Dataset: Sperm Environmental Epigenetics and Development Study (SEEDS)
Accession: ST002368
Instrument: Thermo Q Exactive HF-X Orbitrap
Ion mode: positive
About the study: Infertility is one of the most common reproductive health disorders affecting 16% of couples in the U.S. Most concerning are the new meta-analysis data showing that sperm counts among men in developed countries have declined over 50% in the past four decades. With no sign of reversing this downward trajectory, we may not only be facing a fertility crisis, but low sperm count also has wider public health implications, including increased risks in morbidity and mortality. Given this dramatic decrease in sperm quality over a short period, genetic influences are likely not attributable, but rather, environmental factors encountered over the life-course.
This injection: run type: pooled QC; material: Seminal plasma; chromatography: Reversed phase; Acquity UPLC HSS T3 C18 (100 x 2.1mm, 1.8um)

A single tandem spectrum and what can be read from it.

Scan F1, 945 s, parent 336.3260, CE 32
81.0699,62.0 = C6H9+
95.0853,67.9 = C7H11+
202.8742,53.5
218.8667,100.0
220.8832,60.6
290.9603,42.8
301.2875,41.4
308.9714,46.9
319.3002,85.1 = C22H39O+ (loss of NH3)
336.3259,68.4 = C22H42NO+ precursor
Interpretation: The ion is C22H42NO+. Confidence 0.93. The spectrum may be mixed.
